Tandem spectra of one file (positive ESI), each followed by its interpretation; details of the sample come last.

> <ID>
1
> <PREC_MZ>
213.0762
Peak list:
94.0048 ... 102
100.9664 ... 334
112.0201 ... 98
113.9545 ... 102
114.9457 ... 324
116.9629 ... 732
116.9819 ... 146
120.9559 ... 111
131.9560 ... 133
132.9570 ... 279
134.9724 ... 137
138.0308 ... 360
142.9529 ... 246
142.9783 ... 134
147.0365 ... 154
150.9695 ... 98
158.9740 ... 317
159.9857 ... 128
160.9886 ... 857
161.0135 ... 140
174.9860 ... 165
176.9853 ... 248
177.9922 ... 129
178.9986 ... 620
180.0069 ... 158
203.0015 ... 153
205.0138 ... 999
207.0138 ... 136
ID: Probably not a sample metabolite as such: calcium adduct ion, CaC7H18O3Na+. This scan alone may not settle the call. tR 182 s.

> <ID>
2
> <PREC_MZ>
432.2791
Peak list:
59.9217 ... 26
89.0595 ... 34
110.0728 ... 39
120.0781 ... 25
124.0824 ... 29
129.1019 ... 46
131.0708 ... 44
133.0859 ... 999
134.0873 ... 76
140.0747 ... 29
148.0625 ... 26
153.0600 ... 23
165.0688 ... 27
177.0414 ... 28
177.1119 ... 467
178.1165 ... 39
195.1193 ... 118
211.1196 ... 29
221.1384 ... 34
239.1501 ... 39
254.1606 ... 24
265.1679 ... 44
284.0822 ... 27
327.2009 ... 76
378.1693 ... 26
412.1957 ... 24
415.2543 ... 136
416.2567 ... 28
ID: [M+NH4]+ of C18H38O10, probably Nonaethylene glycol, OCCOCCOCCOCCOCCOCCOCCOCCOCCO. tR 190 s.
Structure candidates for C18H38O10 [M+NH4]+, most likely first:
0.74 Nonaethylene glycol, OCCOCCOCCOCCOCCOCCOCCOCCOCCO
0.26 none of these
Peak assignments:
131.0708 C6H11O3+
133.0859 C6H13O3+ from *CCOCCOCCO
177.1119 C8H17O4+ from *CCOCCOCCOCCO
327.2009 C14H31O8+ from *OCCOCCOCCOCCOCCOCCOCCO
415.2543 C18H39O10+ loss of NH3

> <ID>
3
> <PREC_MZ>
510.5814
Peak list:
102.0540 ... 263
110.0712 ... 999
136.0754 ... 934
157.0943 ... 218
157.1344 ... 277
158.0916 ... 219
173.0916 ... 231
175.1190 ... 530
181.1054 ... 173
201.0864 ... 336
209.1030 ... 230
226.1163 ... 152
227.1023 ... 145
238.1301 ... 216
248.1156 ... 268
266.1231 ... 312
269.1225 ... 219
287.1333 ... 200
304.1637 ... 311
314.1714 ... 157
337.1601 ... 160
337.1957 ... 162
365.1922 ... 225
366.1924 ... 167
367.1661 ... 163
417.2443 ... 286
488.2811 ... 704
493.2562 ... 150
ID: By mass alone: 157.1344 C8H17N2O+, 102.0540 C4H8NO2+. No confident formula. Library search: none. tR 191 s.

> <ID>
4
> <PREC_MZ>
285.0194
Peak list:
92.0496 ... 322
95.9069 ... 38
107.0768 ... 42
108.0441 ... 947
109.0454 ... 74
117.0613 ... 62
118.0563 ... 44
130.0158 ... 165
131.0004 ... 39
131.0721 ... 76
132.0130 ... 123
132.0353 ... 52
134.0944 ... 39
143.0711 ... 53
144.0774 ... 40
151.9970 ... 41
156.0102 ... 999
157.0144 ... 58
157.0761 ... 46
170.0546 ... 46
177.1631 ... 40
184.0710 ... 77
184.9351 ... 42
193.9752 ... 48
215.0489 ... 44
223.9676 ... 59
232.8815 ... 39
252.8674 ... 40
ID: [M+H]+ of C10H9ClN4O2S; best candidate, uncertain: Sulfachloropyridazine, Nc1ccc(S(=O)(=O)Nc2ccc(Cl)nn2)cc1. tR 202 s.
Structure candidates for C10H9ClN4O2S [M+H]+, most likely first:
0.62 Sulfachloropyridazine, Nc1ccc(S(=O)(=O)Nc2ccc(Cl)nn2)cc1
0.05 Sulfaclozine, Nc1ccc(S(=O)(=O)Nc2cncc(Cl)n2)cc1
0.33 none of these
Peak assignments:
92.0496 C6H6N+
108.0441 C6H6NO+
130.0158 C4H5ClN3+
156.0102 C6H6NO2S+

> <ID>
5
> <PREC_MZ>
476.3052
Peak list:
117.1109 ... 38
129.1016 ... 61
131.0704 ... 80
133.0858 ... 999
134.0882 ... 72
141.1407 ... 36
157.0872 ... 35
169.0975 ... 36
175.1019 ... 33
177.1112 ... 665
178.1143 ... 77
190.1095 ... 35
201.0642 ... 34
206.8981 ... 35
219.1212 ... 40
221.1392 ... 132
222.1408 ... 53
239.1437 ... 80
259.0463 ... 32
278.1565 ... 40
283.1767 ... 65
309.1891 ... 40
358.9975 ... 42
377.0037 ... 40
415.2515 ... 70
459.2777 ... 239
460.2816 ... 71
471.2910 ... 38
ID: [M+NH4]+ of C20H42O11, probably decaethylene glycol, OCCOCCOCCOCCOCCOCCOCCOCCOCCOCCO. tR 204 s.
Structure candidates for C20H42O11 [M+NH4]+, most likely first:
0.72 decaethylene glycol, OCCOCCOCCOCCOCCOCCOCCOCCOCCOCCO
0.28 none of these
Peak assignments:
131.0704 C6H11O3+
133.0858 C6H13O3+ from *CCOCCOCCO
177.1112 C8H17O4+ from *CCOCCOCCOCCO
221.1392 C10H21O5+ from *CCOCCOCCOCCOCCO
239.1437 C17H19O+
283.1767 C12H27O7+ from *OCCOCCOCCOCCOCCOCCO
415.2515 C18H39O10+ from *OCCOCCOCCOCCOCCOCCOCCOCCOCCO
459.2777 C20H43O11+ loss of NH3

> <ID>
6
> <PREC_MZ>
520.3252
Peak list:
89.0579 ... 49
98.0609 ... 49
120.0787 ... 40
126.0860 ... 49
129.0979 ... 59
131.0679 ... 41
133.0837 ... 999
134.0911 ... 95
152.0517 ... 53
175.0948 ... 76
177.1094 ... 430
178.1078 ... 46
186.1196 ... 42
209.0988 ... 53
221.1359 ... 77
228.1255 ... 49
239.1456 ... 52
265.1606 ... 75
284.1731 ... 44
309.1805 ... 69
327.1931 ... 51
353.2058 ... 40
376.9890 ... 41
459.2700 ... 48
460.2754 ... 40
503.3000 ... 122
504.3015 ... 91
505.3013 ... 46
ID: Mass differences fit NH3 to 503.3000. No confident formula. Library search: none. tR 216 s.

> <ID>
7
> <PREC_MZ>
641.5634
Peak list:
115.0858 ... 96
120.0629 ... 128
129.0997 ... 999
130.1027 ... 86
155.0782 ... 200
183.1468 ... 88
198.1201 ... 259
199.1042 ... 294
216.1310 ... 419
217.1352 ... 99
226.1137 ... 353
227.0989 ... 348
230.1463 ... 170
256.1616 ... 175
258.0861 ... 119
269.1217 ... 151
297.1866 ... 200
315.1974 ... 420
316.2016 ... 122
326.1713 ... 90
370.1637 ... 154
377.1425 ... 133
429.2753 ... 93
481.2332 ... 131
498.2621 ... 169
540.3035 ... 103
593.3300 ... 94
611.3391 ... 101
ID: By mass alone: 115.0858 C5H11N2O+. No confident formula. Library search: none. tR 217 s.

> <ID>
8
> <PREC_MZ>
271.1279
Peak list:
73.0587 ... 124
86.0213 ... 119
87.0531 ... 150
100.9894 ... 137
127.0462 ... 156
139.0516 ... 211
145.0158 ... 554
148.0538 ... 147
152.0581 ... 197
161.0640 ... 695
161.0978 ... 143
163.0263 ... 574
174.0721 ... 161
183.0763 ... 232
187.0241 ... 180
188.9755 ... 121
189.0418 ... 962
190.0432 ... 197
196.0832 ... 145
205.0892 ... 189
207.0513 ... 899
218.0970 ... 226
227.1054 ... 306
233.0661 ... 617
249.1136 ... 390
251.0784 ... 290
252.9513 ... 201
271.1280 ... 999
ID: Probably not a sample metabolite as such: calcium adduct ion, CaC9H24N2O3Na+. tR 219 s.

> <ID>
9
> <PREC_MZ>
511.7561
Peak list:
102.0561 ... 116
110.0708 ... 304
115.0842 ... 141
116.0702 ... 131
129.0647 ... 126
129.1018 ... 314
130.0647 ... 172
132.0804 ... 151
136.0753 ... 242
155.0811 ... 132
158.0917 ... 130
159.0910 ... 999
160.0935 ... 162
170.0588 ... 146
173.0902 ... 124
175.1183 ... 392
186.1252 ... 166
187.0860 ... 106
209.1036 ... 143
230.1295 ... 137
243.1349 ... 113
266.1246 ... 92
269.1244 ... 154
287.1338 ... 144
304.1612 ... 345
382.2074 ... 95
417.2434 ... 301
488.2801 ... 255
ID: By mass alone: 132.0804 C9H10N+, 130.0647 C9H8N+, 116.0702 C5H10NO2+. Commonly read as 130.0647 (indole methylene), though other structures fit. No confident formula. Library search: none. tR 221 s.

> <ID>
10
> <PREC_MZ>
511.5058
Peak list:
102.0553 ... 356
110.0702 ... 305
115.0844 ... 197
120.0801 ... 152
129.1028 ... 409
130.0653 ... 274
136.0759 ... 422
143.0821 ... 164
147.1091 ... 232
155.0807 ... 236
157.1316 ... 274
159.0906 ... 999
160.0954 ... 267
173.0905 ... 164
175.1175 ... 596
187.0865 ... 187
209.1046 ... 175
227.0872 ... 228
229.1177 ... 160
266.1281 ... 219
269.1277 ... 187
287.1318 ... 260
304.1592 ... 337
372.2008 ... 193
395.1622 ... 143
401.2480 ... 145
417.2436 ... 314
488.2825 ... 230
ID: By mass alone: 130.0653 C9H8N+, 129.1028 C6H13N2O+, 120.0801 C8H10N+, 102.0553 C4H8NO2+. Commonly read as 130.0653 (indole methylene), 120.0801 (phenylalanine immonium), though other structures fit. No confident formula. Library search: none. tR 222 s.

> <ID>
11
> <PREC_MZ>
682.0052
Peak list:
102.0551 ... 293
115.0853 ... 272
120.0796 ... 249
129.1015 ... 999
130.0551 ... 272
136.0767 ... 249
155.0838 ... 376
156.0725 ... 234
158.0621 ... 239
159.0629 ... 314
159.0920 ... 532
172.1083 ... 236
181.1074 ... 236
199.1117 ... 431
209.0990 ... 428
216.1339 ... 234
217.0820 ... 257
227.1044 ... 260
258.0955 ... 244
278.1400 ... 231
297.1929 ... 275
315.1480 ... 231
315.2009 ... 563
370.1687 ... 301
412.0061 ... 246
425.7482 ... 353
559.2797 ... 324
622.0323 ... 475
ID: By mass alone: 115.0853 C5H11N2O+, 102.0551 C4H8NO2+. No confident formula. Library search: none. tR 223 s.

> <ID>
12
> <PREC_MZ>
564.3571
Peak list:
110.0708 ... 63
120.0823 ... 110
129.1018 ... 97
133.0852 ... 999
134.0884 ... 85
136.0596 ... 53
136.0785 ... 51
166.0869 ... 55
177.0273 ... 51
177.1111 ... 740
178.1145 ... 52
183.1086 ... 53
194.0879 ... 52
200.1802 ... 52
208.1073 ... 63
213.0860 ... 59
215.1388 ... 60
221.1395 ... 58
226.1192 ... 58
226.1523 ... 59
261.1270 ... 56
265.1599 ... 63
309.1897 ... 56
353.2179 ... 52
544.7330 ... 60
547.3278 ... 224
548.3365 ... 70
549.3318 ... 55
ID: [M+NH4]+ of C24H50O13, probably dodecaethylene glycol, OCCOCCOCCOCCOCCOCCOCCOCCOCCOCCOCCOCCO. tR 226 s.
Structure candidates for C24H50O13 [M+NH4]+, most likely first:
0.81 dodecaethylene glycol, OCCOCCOCCOCCOCCOCCOCCOCCOCCOCCOCCOCCO
0.19 none of these
Peak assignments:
133.0852 C6H13O3+ from *CCOCCOCCO
166.0869 C9H12NO2+
177.1111 C8H17O4+ from *CCOCCOCCOCCO
221.1395 C10H21O5+ from *CCOCCOCCOCCOCCO
261.1270 C19H17O+
265.1599 C19H21O+
309.1897 C14H29O7+ from *CCOCCOCCOCCOCCOCCOCCO
547.3278 C24H51O13+ loss of NH3

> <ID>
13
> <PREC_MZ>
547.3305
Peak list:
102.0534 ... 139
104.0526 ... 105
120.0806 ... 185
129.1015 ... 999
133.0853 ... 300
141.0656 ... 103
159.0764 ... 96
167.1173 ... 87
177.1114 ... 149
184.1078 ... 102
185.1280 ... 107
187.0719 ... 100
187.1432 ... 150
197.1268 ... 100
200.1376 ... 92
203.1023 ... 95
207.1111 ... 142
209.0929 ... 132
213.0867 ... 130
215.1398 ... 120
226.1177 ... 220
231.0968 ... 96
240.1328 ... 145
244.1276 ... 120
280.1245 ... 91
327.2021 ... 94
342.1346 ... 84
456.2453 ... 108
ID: By mass alone: 120.0806 C8H10N+, 102.0534 C4H8NO2+. Commonly read as 120.0806 (phenylalanine immonium), though other structures fit. No confident formula. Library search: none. tR 226 s.

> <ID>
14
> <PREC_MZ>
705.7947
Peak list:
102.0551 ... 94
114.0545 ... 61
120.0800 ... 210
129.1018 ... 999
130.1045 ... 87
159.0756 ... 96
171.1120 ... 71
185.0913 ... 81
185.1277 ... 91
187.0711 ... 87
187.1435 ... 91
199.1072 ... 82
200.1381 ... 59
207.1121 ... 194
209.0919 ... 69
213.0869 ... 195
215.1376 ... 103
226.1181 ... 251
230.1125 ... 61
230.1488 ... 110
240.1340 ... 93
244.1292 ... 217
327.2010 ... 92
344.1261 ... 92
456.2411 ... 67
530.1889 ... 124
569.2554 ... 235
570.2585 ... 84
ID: By mass alone: 114.0545 C5H8NO2+, 102.0551 C4H8NO2+. No confident formula. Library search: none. tR 227 s.

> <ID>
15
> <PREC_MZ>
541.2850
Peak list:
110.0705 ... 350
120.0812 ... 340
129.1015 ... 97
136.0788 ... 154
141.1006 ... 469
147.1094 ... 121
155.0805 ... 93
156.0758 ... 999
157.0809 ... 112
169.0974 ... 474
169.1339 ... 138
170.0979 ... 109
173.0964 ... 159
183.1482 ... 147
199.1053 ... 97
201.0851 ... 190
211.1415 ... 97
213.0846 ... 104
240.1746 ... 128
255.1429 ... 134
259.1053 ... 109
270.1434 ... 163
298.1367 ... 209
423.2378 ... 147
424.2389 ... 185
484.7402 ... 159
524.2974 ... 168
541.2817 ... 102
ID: By mass alone: 169.1339 C9H17N2O+, 120.0812 C8H10N+. Commonly read as 120.0812 (phenylalanine immonium), though other structures fit. No confident formula. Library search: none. tR 233 s.

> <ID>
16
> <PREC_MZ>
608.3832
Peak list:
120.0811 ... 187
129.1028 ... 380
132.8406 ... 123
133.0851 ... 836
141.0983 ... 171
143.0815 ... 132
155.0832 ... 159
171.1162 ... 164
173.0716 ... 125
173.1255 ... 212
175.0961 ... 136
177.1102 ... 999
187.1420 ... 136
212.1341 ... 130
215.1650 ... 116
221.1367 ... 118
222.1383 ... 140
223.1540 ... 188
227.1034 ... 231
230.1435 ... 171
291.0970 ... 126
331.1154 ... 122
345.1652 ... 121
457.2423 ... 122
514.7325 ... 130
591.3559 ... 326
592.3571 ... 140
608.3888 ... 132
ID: Tentatively HO-PEG13-OH, OCCOCCOCCOCCOCCOCCOCCOCCOCCOCCOCCOCCOCCO or a related isomer (C26H54O14, [M+NH4]+). tR 234 s.

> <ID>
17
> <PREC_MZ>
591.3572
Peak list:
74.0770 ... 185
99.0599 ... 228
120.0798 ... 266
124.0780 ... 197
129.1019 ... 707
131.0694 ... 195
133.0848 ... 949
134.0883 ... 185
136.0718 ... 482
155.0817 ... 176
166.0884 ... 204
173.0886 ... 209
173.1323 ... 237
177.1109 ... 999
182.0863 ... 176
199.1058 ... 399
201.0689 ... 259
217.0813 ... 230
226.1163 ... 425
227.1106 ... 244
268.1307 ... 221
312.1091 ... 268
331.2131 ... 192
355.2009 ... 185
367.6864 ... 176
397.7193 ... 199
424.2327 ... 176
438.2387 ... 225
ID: By mass alone: 173.1323 C13H17+. No confident formula. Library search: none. tR 237 s.

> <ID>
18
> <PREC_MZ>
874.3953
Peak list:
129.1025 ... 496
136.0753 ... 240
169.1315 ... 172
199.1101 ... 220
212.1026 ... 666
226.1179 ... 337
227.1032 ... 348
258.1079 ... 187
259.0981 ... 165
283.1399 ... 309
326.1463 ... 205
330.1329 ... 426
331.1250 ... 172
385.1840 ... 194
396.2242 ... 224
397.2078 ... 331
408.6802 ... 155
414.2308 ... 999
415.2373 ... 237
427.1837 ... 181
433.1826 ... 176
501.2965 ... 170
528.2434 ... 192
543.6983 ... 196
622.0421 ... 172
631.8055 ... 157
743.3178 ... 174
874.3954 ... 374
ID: C36H60N9O14S+; most likely C36H59N9O14S as [M+H]+. No structure assigned. This scan alone may not settle the call. tR 239 s.
Peak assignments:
129.1025 C6H13N2O+
136.0753 C8H10NO+
199.1101 C14H15O+
874.3954 C36H60N9O14S+ (precursor)

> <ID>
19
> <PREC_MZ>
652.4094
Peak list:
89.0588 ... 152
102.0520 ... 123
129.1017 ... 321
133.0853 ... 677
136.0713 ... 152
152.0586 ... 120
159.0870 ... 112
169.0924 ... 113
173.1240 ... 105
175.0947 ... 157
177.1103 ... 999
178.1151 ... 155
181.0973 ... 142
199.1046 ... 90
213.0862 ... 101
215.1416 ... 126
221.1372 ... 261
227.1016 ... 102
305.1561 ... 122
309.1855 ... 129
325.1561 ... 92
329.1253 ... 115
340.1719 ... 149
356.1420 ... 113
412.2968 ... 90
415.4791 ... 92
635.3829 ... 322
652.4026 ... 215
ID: [M+NH4]+ of C28H58O15, probably HO-PEG14-OH, OCCOCCOCCOCCOCCOCCOCCOCCOCCOCCOCCOCCOCCOCCO. tR 243 s.
Structure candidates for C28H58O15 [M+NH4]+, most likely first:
0.85 HO-PEG14-OH, OCCOCCOCCOCCOCCOCCOCCOCCOCCOCCOCCOCCOCCOCCO
0.15 none of these
Peak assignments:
89.0588 C4H9O2+ from *CCOCCO
133.0853 C6H13O3+ from *CCOCCOCCO
175.0947 C8H15O4+
177.1103 C8H17O4+ from *CCOCCOCCOCCO
215.1416 C15H19O+
221.1372 C10H21O5+ from *CCOCCOCCOCCOCCO
305.1561 C14H25O7+
309.1855 C21H25O2+
325.1561 C24H21O+
635.3829 C28H59O15+ loss of NH3
652.4026 C28H62NO15+ (precursor)

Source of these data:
Source: Homo sapiens
Acquired on: maXis
Method: aqueous extract, maXis
Material: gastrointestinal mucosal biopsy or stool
Study: Human dataset
Repository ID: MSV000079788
